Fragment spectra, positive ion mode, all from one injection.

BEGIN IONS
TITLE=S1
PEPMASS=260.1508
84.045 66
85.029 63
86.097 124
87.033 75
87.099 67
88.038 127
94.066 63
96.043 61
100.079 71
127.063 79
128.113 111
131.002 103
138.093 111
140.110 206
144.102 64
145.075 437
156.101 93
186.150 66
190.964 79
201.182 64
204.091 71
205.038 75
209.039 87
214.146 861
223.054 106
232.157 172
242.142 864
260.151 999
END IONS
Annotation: C12H22NO5+; most likely C12H21NO5 as [M+H]+. No structure assigned. RT = 1.9 min

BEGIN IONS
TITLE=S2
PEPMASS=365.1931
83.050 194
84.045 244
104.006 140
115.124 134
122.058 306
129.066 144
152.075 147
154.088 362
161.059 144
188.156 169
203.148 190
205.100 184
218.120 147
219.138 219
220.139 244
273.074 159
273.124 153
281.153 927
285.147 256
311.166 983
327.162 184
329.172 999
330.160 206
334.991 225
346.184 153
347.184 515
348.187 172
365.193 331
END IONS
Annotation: Losses from the precursor: 2 H2O to 329.172. Fragments with one fitting formula: 154.088 C8H12NO2+, 115.124 C6H15N2+, 84.045 C4H6NO+, 83.050 C5H7O+. Commonly read as 84.045 (glutamate or glutamine fragment), though other structures fit. RT = 2.0 min

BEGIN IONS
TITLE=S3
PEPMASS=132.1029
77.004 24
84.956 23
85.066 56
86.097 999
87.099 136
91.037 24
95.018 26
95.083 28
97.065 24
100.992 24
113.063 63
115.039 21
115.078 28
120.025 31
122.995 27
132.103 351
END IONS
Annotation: Tentatively Leucine, CC(C)CC(N)C(=O)O or a related isomer (C6H13NO2, [M+H]+). Likely class: Carboxylic acids and derivatives. A better scan would help confirm this. RT = 2.0 min.
Possible structures for C6H13NO2 [M+H]+ (probability): Leucine, CC(C)CC(N)C(=O)O (57%) | Isoleucine, CCC(C)C(N)C(=O)O (5%) | none of these (38%)
Peaks: 132.103 precursor | 86.097 C5H12N+

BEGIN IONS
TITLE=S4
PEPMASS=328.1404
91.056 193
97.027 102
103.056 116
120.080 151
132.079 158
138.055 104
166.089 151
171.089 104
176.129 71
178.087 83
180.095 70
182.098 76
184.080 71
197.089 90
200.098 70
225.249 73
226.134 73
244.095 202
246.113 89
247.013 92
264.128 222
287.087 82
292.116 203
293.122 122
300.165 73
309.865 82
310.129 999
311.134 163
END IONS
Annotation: C15H22NO7+; most likely C15H21NO7 as [M+H]+. No structure assigned. RT = 2.1 min.
Possible structures for C15H21NO7 [M+H]+ (probability): O=CC(NC(Cc1ccccc1)C(=O)O)C(O)C(O)C(O)CO (20%) | NC(Cc1ccccc1)C(=O)OC(C=O)C(O)C(O)C(O)CO (4%) | none of these (76%)
Peaks: 310.129 C15H20NO6+ | 246.113 C14H16NO3+ | 244.095 C11H16O6+• | 182.098 C13H12N+ | 178.087 C10H12NO2+ | 176.129 C8H18NO3+ | 91.056 C7H7+

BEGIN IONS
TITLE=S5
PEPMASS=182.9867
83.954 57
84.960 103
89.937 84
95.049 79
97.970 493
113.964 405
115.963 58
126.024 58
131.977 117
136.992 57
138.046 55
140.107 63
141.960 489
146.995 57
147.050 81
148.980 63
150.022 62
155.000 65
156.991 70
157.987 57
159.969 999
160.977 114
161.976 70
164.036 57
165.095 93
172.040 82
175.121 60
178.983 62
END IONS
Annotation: Likely inorganic or metal-containing ion. RT = 2.2 min

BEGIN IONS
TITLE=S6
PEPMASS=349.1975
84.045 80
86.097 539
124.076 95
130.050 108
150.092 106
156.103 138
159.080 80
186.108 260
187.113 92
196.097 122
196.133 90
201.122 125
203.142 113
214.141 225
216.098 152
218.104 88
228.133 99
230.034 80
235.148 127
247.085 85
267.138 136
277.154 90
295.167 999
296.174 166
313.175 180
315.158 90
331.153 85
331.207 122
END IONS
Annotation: Tentative composition C15H29N2O7+. A better scan would help confirm this. RT = 2.2 min.
Peaks: 315.158 C14H23N2O6+ | 296.174 C15H24N2O4+• | 295.167 C15H23N2O4+ | 218.104 C9H16NO5+ | 156.103 C8H14NO2+ | 150.092 C9H12NO+ | 130.050 C5H8NO3+ | 124.076 C7H10NO+ | 86.097 C5H12N+ | 84.045 C4H6NO+

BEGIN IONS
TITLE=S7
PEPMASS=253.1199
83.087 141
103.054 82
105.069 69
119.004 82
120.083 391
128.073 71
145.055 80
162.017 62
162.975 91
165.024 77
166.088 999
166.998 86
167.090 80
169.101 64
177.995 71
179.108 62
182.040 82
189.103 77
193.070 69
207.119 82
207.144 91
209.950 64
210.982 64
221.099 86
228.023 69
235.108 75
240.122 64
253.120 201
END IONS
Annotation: Tentatively Ser-phe, NC(CO)C(=O)NC(Cc1ccccc1)C(=O)O or a related isomer (C12H16N2O4, [M+H]+). Likely class: Carboxylic acids and derivatives. RT = 2.2 min.
Possible structures for C12H16N2O4 [M+H]+ (probability): Ser-phe, NC(CO)C(=O)NC(Cc1ccccc1)C(=O)O (22%) | none of these (78%)
Peaks: 253.120 precursor | 189.103 C11H13N2O+ | 179.108 C11H15O2+ | 166.088 C9H12NO2+ | 83.087 C6H11+

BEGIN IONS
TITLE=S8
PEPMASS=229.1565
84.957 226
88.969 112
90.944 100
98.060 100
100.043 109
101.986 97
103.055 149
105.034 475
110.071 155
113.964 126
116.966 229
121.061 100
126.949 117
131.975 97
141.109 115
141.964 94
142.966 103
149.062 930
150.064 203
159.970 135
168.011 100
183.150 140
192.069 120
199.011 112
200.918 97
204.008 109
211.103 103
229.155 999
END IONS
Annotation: Losses from the precursor: CH2O2 to 183.150. RT = 2.2 min

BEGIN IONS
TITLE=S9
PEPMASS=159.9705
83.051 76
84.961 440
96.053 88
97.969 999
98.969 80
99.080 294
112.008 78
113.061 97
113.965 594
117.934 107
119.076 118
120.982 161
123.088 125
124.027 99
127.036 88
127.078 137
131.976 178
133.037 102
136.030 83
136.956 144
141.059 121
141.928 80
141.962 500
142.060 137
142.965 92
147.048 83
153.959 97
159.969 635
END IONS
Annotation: Losses from the precursor: CO to 131.976, CH2O2 to 113.965. RT = 2.3 min

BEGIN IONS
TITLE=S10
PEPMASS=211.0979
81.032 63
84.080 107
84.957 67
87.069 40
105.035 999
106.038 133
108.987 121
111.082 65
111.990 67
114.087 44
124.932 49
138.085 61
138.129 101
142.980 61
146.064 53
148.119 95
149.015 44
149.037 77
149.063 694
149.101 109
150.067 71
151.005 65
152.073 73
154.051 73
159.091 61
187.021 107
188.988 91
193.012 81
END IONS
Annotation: Fragments with one fitting formula: 154.051 C7H8NO3+, 111.082 C7H11O+, 84.080 C5H10N+. RT = 2.3 min

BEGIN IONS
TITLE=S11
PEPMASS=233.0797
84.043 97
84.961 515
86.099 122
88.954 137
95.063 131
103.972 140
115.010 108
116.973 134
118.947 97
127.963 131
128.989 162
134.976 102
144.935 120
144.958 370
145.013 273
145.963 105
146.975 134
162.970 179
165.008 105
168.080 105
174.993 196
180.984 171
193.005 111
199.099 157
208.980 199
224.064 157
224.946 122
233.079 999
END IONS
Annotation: Tentative composition C11H14NaO4+. This ion alone may not settle the call. Much of the strong signal is not assigned to this ion. RT = 2.3 min

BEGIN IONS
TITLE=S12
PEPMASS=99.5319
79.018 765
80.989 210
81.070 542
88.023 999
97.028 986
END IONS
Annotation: Not annotated. RT = 2.4 min

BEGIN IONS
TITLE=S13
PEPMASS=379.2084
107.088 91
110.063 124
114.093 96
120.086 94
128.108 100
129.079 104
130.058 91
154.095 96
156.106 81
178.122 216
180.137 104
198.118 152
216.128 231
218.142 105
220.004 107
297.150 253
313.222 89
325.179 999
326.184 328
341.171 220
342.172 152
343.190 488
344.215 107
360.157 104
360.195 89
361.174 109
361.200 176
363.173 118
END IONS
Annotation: Fragments with one fitting formula: 128.108 C7H14NO+. Candidate ion formulas, none certain: C16H31N2O8+, score 0.35. RT = 2.4 min

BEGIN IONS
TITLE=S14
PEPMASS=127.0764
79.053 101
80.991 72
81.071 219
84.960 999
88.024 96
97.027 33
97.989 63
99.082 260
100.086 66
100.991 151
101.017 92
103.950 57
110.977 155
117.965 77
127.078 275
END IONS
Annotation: The ion is C7H11O2+. A better scan would help confirm this. RT = 2.4 min

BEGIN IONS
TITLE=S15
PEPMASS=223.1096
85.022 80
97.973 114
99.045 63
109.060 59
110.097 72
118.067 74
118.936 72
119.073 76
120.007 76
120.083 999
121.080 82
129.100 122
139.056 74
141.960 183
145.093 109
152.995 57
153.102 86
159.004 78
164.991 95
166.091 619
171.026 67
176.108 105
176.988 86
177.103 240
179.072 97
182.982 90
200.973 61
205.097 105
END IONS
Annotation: C11H15N2O3+; most likely C11H14N2O3 as [M+H]+. No structure assigned. Much of the strong signal is not assigned to this ion. RT = 2.4 min

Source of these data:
Organism or sample type: Homo sapiens
Instrument: maXis
Preparation in this study: Stool extracted with 90% ethanol, diluted 2x, injected in 50% methanol; C18 reversed-phase UHPLC, Bruker maXis Impact QTOF, positive mode LC-MS/MS.
Sample: treatment: antibiotic use: Never; extract: 90% ethanol; material: stool; cesarean delivery: No; clinical group: rotavirus vaccine responder
Data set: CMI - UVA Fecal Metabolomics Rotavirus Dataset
